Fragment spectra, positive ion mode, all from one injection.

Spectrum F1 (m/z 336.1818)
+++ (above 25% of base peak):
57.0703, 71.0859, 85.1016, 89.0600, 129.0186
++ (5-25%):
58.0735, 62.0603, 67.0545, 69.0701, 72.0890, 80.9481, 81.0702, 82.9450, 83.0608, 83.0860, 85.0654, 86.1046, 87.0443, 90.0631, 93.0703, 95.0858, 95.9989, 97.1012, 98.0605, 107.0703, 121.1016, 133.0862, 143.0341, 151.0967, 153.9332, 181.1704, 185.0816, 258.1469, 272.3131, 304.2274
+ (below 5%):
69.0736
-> Candidate ion formulas, none certain: C18H26NO5+ (score 0.64, explains 80%). Assuming C18H26NO5+: fragment formulas: 185.0816 C9H13O4+, 151.0967 C6H15O4+, 143.0341 C6H7O4+, 129.0186 C5H5O4+, 121.1016 C9H13+, 107.0703 C4H11O3+, 98.0605 C5H8NO+, 97.1012 C7H13+, 95.0858 C7H11+, 93.0703 C7H9+, 87.0443 C4H7O2+, 85.1016 C6H13+, 85.0654 C5H9O+, 83.0860 C6H11+, 81.0702 C6H9+, 71.0859 C5H11+, 69.0701 C5H9+, 67.0545 C5H7+, 62.0603 C2H8NO+, 57.0703 C4H9+. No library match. Elutes at 17.7 min.

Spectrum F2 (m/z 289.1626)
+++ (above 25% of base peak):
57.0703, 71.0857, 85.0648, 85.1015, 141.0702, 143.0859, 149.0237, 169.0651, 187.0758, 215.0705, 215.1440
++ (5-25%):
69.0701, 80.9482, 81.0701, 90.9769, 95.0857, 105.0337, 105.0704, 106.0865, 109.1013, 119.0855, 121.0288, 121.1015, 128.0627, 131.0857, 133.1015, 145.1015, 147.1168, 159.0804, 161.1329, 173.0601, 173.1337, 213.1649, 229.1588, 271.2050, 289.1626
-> Low-mass fragments fit 161.1329 C12H17+, 147.1168 C11H15+, 145.1015 C11H13+, 143.0859 C11H11+, 141.0702 C11H9+, 133.1015 C10H13+, 131.0857 C10H11+, 121.1015 C9H13+, 119.0855 C9H11+, 109.1013 C8H13+, 106.0865 C4H12NO2+, 105.0704 C8H9+, 95.0857 C7H11+, 85.1015 C6H13+, 85.0648 C5H9O+, 81.0701 C6H9+, 71.0857 C5H11+, 69.0701 C5H9+, 57.0703 C4H9+. No confident formula. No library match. Elutes at 17.5 min.

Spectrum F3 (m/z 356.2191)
+++ (above 25% of base peak):
127.1123 [C8H15O+], 133.1017 [C10H13+], 151.1119 [C10H15O+], 165.1278 [C11H17O+ loss of C6H13N3O4], 193.1592 [C13H21O+ loss of C4H9N3O4], 221.1538 [C14H21O2+ loss of C3H9N3O3]
++ (5-25%):
57.0703 [C4H9+], 62.0603 [C2H8NO+], 71.0492 [C4H7O+], 73.0648 [C4H9O+], 81.0701 [C6H9+], 82.9453, 93.0702 [C7H9+], 95.0856 [C7H11+], 97.0652 [C6H9O+], 99.0805 [C6H11O+], 107.0706 [C4H11O3+], 107.0858 [C8H11+], 109.0649 [C7H9O+], 109.1013 [C8H13+], 119.0855 [C9H11+], 121.1012 [C9H13+], 123.0808 [C8H11O+], 123.1173 [C9H15+], 125.0964 [C8H13O+], 127.0758 [C7H11O2+], 141.0912 [C8H13O2+], 145.1016 [C11H13+], 147.1171 [C11H15+], 155.1064 [C9H15O2+], 175.1486 [C13H19+ loss of C4H11N3O5], 183.1391 [C11H19O2+ loss of C6H11N3O3], 199.1486 [C15H19+ loss of C2H11N3O5], 217.1595 [C15H21O+ loss of C2H9N3O4], 303.2324, 356.2211 [C17H30N3O5+ (precursor)]
-> Ion formula probably C17H30N3O5+. This spectrum alone may not be enough to confirm it. Estimated probability 0.67. Elutes at 17.4 min.
Possible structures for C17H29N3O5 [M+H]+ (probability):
  N(alpha)-acetyl-N(tele)-(1,4-dihydroxynonan-3-yl)-histidine, CCCCCC(O)C(CCO)n1cnc(CC(NC(C)=O)C(=O)O)c1 34%
  something else 66%

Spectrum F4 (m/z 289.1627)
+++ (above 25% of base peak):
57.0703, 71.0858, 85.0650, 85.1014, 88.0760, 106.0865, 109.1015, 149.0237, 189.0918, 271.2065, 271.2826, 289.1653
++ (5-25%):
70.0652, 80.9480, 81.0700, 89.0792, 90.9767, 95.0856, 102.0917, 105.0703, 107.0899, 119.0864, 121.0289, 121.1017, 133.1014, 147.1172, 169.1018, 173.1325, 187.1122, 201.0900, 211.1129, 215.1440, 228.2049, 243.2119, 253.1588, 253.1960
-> Low-mass fragments fit 173.1325 C13H17+, 169.1018 C13H13+, 147.1172 C11H15+, 133.1014 C10H13+, 121.1017 C9H13+, 109.1015 C8H13+, 106.0865 C4H12NO2+, 105.0703 C8H9+, 102.0917 C5H12NO+, 95.0856 C7H11+, 88.0760 C4H10NO+, 85.1014 C6H13+, 85.0650 C5H9O+, 81.0700 C6H9+, 71.0858 C5H11+, 70.0652 C4H8N+, 57.0703 C4H9+. No confident formula. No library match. Elutes at 17.1 min.

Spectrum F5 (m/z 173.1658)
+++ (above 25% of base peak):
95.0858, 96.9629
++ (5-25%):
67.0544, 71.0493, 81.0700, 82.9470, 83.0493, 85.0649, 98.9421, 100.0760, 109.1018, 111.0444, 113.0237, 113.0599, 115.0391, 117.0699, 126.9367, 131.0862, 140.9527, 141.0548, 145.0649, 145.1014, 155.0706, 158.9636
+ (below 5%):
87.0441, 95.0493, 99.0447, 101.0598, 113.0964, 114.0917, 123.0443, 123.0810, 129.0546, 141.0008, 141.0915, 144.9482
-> Ion C9H21N2O+, likely [M+H]+ of C9H20N2O; structure open. Elutes at 17.1 min.

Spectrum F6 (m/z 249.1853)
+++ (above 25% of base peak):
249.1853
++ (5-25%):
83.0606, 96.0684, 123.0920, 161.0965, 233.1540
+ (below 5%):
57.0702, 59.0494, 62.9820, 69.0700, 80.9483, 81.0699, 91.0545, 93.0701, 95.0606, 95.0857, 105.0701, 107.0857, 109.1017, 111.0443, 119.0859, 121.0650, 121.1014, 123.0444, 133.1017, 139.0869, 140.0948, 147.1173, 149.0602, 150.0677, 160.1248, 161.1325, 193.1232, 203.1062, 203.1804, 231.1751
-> Ion C16H25O2+, likely [M+H]+ of C16H24O2; structure open. Elutes at 17.5 min.

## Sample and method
Instrument: Q Exactive
Preparation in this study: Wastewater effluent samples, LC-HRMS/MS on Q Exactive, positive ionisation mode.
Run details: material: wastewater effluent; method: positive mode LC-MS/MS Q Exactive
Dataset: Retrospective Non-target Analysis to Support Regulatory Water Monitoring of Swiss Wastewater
Tags: wastewater, wastewater effluent
